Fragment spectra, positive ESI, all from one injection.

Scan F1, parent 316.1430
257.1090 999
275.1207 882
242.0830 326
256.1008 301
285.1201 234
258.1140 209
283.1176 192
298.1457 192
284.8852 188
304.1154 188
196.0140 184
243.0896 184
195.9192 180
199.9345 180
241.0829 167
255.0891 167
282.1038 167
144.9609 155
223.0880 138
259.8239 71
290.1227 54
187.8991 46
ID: Likely formula C20H17N3O ([M+H]+, ion C20H18N3O+). (p = 0.82). RT 5.5 min.
Peak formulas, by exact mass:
  282.1038: C19H12N3+ (CH6O lost)
  275.1207: C18H15N2O+ (C2H3N lost)
  257.1090: C18H13N2+ (C2H5NO lost)
  243.0896: C17H11N2+ (C3H7NO lost)
  223.0880: C14H11N2O+ (C6H7N lost)

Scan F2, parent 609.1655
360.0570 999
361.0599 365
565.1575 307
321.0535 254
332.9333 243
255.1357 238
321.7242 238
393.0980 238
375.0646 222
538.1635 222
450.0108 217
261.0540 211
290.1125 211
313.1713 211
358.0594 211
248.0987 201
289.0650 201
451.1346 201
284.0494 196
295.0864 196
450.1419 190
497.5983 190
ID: Candidate ion formulas, none certain: C25H29N4O14+ (90% of fragment height). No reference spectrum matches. RT 5.1 min.

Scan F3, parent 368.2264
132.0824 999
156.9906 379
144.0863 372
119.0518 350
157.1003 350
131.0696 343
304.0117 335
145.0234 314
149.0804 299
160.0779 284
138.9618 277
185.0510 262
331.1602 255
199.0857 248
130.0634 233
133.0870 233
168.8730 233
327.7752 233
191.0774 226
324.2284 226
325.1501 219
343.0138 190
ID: Likely formula C20H31N3O2 ([M+Na]+, ion C20H31N3NaO2+). Another ion of the same compound would help confirm this. (p = 0.79). RT 3.9 min.
Peak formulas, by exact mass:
  191.0774: C8H12N2NaO2+ (C12H19N lost)
  160.0779: C10H10NO+
  132.0824: C9H10N+
  130.0634: C7H9NNa+

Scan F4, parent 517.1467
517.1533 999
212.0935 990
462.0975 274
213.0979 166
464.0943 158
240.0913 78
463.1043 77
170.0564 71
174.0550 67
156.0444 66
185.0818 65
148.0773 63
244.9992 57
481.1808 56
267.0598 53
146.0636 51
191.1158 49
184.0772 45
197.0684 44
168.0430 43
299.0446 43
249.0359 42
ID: Candidate ion formulas, none certain: C21H29N2O11S+ (96% of fragment height). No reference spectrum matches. RT 5.0 min.

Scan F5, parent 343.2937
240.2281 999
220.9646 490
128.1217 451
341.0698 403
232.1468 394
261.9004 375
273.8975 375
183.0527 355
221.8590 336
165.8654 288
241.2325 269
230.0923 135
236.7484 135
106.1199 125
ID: Ion formula probably C19H39N2O3+. Much of the strong signal is not assigned to this ion. RT 4.9 min.

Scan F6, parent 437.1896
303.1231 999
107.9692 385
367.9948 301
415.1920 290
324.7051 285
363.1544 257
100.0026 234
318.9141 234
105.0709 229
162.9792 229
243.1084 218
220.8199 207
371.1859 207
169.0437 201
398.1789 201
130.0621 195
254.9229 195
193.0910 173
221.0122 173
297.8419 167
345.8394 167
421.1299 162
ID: Ion formula probably C24H30NaO6+. This scan alone may not settle the call. RT 5.3 min.

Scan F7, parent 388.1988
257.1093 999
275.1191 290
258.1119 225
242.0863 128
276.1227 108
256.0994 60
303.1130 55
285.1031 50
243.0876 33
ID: Tentatively Cc1ccc(-c2nc(C(=O)NCCCCCO)cc3c2[nH]c2ccccc23)cc1 or a related isomer (C24H25N3O2, [M+H]+). Class: Harmala alkaloids. (p = 0.51). RT 5.6 min.
Peak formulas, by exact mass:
  303.1130: C19H15N2O2+ (C5H11N lost)
  285.1031: C19H13N2O+ (C5H13NO lost)
  275.1191: C18H15N2O+ (C6H11NO lost)
  257.1093: C18H13N2+ (C6H13NO2 lost)
Ranked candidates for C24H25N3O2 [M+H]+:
  Cc1ccc(-c2nc(C(=O)NCCCCCO)cc3c2[nH]c2ccccc23)cc1, p=37%
  not listed, p=63%

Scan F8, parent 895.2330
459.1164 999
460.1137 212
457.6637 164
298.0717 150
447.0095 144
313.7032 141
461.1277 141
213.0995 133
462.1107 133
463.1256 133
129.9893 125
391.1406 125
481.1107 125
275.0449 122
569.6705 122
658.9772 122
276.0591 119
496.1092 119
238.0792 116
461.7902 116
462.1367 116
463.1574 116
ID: [2M+Na]+ of C23H20N2O7; best candidate, uncertain: CC(Oc1ccc2ccc(=O)oc2c1)C(=O)NC(Cc1c[nH]c2ccc(O)cc12)C(=O)O. Another ion of the same compound would help confirm this. (p = 0.58). RT 4.0 min.
Peak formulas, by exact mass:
  238.0792: C8H13N3NaO4+

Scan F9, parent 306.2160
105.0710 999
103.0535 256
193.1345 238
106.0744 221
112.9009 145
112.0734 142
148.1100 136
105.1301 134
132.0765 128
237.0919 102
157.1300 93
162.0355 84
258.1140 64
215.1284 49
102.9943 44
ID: Candidate ion formulas, none certain: C17H28N3O2+ (59% of fragment height). The first would be C17H27N3O2 as [M+H]+. Under C17H28N3O2+: fragments: 193.1345 C11H17N2O+, 148.1100 C5H14N3O2+, 132.0765 C4H10N3O2+, 105.0710 C8H9+, 103.0535 C8H7+. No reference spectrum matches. RT 3.8 min.

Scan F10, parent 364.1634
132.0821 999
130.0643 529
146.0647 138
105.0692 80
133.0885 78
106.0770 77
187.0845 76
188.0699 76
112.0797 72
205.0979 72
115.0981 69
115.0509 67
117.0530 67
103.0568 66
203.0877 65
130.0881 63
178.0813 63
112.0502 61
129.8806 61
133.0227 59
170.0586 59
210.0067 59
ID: Likely formula C21H21N3O3 ([M+H]+, ion C21H22N3O3+). (p = 0.75). RT 3.6 min.
Peak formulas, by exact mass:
  205.0979: C11H13N2O2+ (C10H9NO lost)
  203.0877: C16H11+ (C5H11N3O3 lost)
  188.0699: C11H10NO2+ (C10H12N2O lost)
  170.0586: C11H8NO+ (C10H14N2O2 lost)
  132.0821: C9H10N+
  130.0881: C6H12NO2+
  130.0643: C9H8N+
  115.0509: C4H7N2O2+
  112.0502: C4H6N3O+
  105.0692: C8H9+
Ranked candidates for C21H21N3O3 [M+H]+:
  O=C(O)C(Cc1c[nH]c2ccccc12)NC(=O)C1Cc2ccccc2CN1, p=48%
  O=C(O)C(Cc1cc2ccccc2[nH]1)NC(=O)C1Cc2ccccc2CN1, p=8%
  not listed, p=44%

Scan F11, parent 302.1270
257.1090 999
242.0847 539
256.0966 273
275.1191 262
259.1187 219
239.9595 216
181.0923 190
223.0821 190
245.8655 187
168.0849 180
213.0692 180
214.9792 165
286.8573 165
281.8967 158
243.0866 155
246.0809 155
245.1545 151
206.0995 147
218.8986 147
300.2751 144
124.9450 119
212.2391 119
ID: Mass differences fit HCN to 275.1191, CH3NO to 257.1090. No confident formula. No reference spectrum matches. RT 5.2 min.

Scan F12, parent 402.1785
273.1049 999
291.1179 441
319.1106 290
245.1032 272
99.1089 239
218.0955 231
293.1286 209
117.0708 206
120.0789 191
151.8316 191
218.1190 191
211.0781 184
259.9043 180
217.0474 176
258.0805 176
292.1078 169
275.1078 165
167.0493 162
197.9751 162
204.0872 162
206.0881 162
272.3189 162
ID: Likely formula C24H23N3O3 ([M+H]+, ion C24H24N3O3+). This scan alone may not settle the call. (p = 0.74). RT 5.3 min.
Peak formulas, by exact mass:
  293.1286: C18H17N2O2+ (C6H7NO lost)
  292.1078: C17H14N3O2+ (C7H10O lost)
  291.1179: C23H15+ (CH9N3O3 lost)
  273.1049: C18H13N2O+ (C6H11NO2 lost)
  218.1190: C13H16NO2+ (C11H8N2O lost)
  211.0781: C14H11O2+ (C10H13N3O lost)
  167.0493: C12H7O+
  117.0708: C9H9+
Ranked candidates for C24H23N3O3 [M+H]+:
  COc1ccccc1-c1nc(C(=O)NCC2CCCO2)cc2c1[nH]c1ccccc12, p=14%
  COc1ccccc1-c1[nH]c(C(=O)NCC2CCCO2)cc2c3ccccc3nc1-2, p=11%
  COc1cccc(-c2[nH]c(C(=O)NCC3CCCO3)cc3c4ccccc4nc2-3)c1, p=9%
  COc1ccc(-c2[nH]c(C(=O)NCC3CCCO3)cc3c4ccccc4nc2-3)cc1, p=8%
  COc1cccc(-c2nc(C(=O)NCC3CCCO3)cc3c2[nH]c2ccccc23)c1, p=3%
  not listed, p=55%

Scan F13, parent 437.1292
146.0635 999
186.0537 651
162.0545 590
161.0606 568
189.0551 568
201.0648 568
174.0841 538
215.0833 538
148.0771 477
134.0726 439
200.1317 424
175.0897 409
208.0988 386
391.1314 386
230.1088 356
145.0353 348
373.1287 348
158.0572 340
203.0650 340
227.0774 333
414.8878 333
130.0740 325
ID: Ion formula probably C23H21N2O7+. (p = 0.58). RT 3.6 min.
Peak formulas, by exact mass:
  391.1314: C22H19N2O5+ (CH2O2 lost)
  215.0833: C12H11N2O2+
  208.0988: C11H14NO3+
  203.0650: C7H11N2O5+
  201.0648: C11H9N2O2+
  189.0551: C11H9O3+
  186.0537: C11H8NO2+
  162.0545: C9H8NO2+
  161.0606: C10H9O2+
  148.0771: C9H10NO+

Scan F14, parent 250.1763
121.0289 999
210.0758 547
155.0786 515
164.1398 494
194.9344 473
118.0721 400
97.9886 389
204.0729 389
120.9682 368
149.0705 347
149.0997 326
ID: Ion formula probably C13H25NNaO2+. Another ion of the same compound would help confirm this. Much of the strong signal is not assigned to this ion. RT 4.7 min.

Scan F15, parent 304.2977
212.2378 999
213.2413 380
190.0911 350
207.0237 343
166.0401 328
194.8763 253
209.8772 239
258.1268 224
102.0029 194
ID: Tentatively Benzododecinium, CCCCCCCCCCCC[N+](C)(C)Cc1ccccc1 or a related isomer (C21H38N, [M]+). Much of the strong signal is not assigned to this ion. RT 5.6 min.

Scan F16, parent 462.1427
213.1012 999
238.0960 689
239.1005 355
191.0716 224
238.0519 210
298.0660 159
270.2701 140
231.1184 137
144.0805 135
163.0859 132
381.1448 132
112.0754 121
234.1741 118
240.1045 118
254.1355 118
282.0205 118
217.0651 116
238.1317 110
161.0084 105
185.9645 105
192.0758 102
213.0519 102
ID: [M+Na]+ of C23H25N3O4S; best candidate, uncertain: COc1ccc(C=CC(=O)NC(=S)N2CC3CC(C2)c2cccc(=O)n2C3)cc1OC. Class: Lupin alkaloids. Another ion of the same compound would help confirm this. (p = 0.67). RT 4.1 min.
Peak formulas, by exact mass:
  213.0519: C11H10NaO3+
  191.0716: C11H11O3+

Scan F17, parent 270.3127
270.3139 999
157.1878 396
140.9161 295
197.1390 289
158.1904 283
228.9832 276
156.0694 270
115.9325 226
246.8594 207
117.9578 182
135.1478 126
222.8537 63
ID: Ion formula probably C18H40N+. This scan alone may not settle the call. Much of the strong signal is not assigned to this ion. RT 5.4 min.

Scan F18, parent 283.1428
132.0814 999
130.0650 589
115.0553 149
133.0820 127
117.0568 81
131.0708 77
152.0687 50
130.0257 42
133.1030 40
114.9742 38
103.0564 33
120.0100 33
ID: Likely formula C17H18N2O2 ([M+H]+, ion C17H19N2O2+). Class: Carboxylic acids and derivatives. (p = 0.77). RT 3.7 min.
Peak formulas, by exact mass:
  132.0814: C9H10N+ (C8H9NO2 lost)
  130.0650: C9H8N+ (C8H11NO2 lost)
  115.0553: C9H7+ (C8H12N2O2 lost)

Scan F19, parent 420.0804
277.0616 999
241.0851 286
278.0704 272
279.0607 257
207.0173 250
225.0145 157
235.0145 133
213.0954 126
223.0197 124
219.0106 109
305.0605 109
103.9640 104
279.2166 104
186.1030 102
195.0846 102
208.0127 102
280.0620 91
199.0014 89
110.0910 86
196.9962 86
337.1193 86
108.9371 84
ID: Mass differences fit C2H8NO4P to 279.0607. Candidate ion formulas, none certain: C18H20ClNNaO7+ (92% of fragment height); C20H19ClNO7+ (88% of fragment height). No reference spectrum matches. RT 5.6 min.

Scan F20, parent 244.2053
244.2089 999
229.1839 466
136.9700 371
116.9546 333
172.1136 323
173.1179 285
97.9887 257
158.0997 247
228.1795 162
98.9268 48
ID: Ion formula probably C17H26N+. RT 4.3 min.

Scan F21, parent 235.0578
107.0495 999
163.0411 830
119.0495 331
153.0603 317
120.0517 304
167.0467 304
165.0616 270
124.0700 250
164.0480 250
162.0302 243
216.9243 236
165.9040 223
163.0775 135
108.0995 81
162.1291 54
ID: Candidate ion formulas, none certain: C12H11O5+ (48% of fragment height). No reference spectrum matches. RT 3.9 min.

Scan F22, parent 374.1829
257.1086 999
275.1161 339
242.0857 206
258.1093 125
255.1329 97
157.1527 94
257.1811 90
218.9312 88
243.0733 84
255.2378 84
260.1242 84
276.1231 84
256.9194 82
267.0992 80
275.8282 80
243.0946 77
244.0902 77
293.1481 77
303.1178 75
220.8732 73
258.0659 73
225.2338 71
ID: Ion formula probably C23H24N3O2+. (p = 0.61). RT 5.4 min.
Peak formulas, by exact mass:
  275.1161: C18H15N2O+ (C5H9NO lost)
  257.1086: C18H13N2+ (C5H11NO2 lost)
  244.0902: C16H10N3+ (C7H14O2 lost)
  243.0946: C17H11N2+ (C6H13NO2 lost)
Ranked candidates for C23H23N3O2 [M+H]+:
  COCCCNC(=O)c1cc2c([nH]c3ccccc32)c(-c2ccc(C)cc2)n1, p=38%
  not listed, p=62%

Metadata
Acquired on: maXis
Preparation in this study: Compounds diluted from 10 mM DMSO stock to 10 µM in methanol; Kinetex C18 column, 7 min water-acetonitrile gradient with 0.1% formic acid; maXis qTOF, positive ESI, data-dependent MS/MS.
Material: natural product library compound MLS001146633
Run type: standard
Method: Bruker maXis qTOF, positive ESI, C18 reversed phase LC-MS/MS
Dataset: NIH Natural Products Library
